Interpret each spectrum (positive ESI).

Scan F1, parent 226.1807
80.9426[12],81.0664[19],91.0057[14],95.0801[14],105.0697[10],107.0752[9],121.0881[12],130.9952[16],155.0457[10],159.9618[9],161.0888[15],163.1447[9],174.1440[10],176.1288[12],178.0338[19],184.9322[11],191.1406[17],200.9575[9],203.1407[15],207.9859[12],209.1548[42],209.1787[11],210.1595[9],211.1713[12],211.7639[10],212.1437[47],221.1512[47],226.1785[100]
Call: Ion formula probably C13H24NO2+. Much of the strong signal is not assigned to this ion. Eluted at 604 s.

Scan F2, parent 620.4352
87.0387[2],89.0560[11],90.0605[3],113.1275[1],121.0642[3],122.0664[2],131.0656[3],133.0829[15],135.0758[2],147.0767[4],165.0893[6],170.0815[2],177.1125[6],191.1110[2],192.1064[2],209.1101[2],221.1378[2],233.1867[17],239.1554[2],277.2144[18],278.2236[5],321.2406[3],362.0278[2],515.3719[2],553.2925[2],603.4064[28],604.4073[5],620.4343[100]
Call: [M+NH4]+ of C32H58O10; best candidate, uncertain: Igepal CA, CC(C)(C)CC(C)(C)c1ccc(OCCOCCOCCOCCOCCOCCOCCOCCOCCO)cc1. Likely class: Benzene and substituted derivatives. (p = 0.57). Eluted at 601 s.
Possible structures for C32H58O10 [M+NH4]+ (probability): Igepal CA, CC(C)(C)CC(C)(C)c1ccc(OCCOCCOCCOCCOCCOCCOCCOCCOCCO)cc1 (0.57); CCCCCCCCc1ccc(OCCOCCOCCOCCOCCOCCOCCOCCOCCO)cc1 (0.13); other (0.30)
Peak assignments: 165.0893 = C10H13O2+; 170.0815 = C8H12NO3+; 177.1125 = C8H17O4+; 221.1378 = C10H21O5+; 277.2144 = C18H29O2+; 321.2406 = C20H33O3+; 603.4064 = C32H59O10+; 620.4343 = precursor

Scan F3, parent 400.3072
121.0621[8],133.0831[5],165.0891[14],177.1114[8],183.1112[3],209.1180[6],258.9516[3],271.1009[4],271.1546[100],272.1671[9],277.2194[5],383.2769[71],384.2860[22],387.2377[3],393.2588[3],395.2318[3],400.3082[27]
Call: [M+NH4]+ of C22H38O5; best candidate, uncertain: Triton X-45(n=4), CC(C)(C)CC(C)(C)c1ccc(OCCOCCOCCOCCO)cc1. (p = 0.66). Eluted at 606 s.
Possible structures for C22H38O5 [M+NH4]+ (probability): Triton X-45(n=4), CC(C)(C)CC(C)(C)c1ccc(OCCOCCOCCOCCO)cc1 (0.66); CCCCCC(C)(C)c1ccc(OCCOCCOCCOCCO)cc1 (0.03); other (0.31)
Peak assignments: 165.0891 = C10H13O2+; 209.1180 = C12H17O3+; 271.1546 = C14H23O5+; 383.2769 = C22H39O5+; 400.3082 = precursor

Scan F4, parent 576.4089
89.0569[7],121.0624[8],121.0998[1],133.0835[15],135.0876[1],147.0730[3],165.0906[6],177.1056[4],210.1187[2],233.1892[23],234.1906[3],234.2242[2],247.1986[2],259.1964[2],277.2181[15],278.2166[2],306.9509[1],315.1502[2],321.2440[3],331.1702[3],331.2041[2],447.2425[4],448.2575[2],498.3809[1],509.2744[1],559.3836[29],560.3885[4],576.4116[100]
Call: [M+NH4]+ of C30H54O9; best candidate, uncertain: Anapoe-X-114, CC(C)(C)CC(C)(C)c1ccc(OCCOCCOCCOCCOCCOCCOCCOCCO)cc1. This scan alone may not settle the call. (p = 0.53). Eluted at 585 s.
Possible structures for C30H54O9 [M+NH4]+ (probability): Anapoe-X-114, CC(C)(C)CC(C)(C)c1ccc(OCCOCCOCCOCCOCCOCCOCCOCCO)cc1 (0.53); CCCCCCCCc1ccc(OCCOCCOCCOCCOCCOCCOCCOCCO)cc1 (0.04); other (0.43)
Peak assignments: 121.0998 = C9H13+; 165.0906 = C10H13O2+; 498.3809 = C28H52NO6+; 559.3836 = C30H55O9+; 576.4116 = precursor

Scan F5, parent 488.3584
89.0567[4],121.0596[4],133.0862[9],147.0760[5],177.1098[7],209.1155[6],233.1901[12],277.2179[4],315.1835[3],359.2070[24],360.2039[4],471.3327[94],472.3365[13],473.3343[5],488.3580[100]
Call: [M+NH4]+ of C26H46O7, probably CC(C)(C)CC(C)(C)c1ccc(OCCOCCOCCOCCOCCOCCO)cc1. Likely class: Benzene and substituted derivatives. (p = 0.75). Eluted at 588 s.
Possible structures for C26H46O7 [M+NH4]+ (probability): CC(C)(C)CC(C)(C)c1ccc(OCCOCCOCCOCCOCCOCCO)cc1 (0.75); other (0.25)
Peak assignments: 209.1155 = C12H17O3+; 359.2070 = C18H31O7+ (*c1ccc(OCCOCCOCCOCCOCCOCCO)cc1); 471.3327 = C26H47O7+; 488.3580 = precursor

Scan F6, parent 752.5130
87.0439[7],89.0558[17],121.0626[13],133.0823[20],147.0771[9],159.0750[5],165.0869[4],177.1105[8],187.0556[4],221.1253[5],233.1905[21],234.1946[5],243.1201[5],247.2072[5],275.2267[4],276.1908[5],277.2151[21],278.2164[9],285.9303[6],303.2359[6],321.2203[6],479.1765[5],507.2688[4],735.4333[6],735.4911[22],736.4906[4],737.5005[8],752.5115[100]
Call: Ion formula probably C38H74NO13+. Eluted at 589 s.

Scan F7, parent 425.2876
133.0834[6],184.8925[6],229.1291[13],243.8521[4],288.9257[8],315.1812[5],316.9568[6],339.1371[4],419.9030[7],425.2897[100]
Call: Ion formula probably C22H42NaO6+. Another ion of the same compound would help confirm this. Eluted at 588 s.

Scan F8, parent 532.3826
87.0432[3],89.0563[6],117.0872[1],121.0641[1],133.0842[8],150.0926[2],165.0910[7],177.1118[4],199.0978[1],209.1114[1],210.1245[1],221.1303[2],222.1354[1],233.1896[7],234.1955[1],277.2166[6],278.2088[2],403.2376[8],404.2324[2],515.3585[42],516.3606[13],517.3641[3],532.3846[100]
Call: [M+NH4]+ of C28H50O8, probably CC(C)(C)CC(C)(C)c1ccc(OCCOCCOCCOCCOCCOCCOCCO)cc1. Likely class: Benzene and substituted derivatives. (p = 0.74). Eluted at 585 s.
Possible structures for C28H50O8 [M+NH4]+ (probability): CC(C)(C)CC(C)(C)c1ccc(OCCOCCOCCOCCOCCOCCOCCO)cc1 (0.74); CCCCCC(C)(C)c1ccc(OCCOCCOCCOCCOCCOCCOCCO)cc1 (0.04); other (0.22)
Peak assignments: 87.0432 = C4H7O2+; 165.0910 = C10H13O2+; 221.1303 = C17H17+; 277.2166 = C18H29O2+ (*CCOCCOc1ccc(C(C)(C)CC(C)(C)C)cc1); 278.2088 = C17H28NO2+; 515.3585 = C28H51O8+; 532.3846 = precursor

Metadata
Species: Citrus sinensis
MS platform: maXis 4G
Run details: material: leaf; extract: ethanol (100%)
Data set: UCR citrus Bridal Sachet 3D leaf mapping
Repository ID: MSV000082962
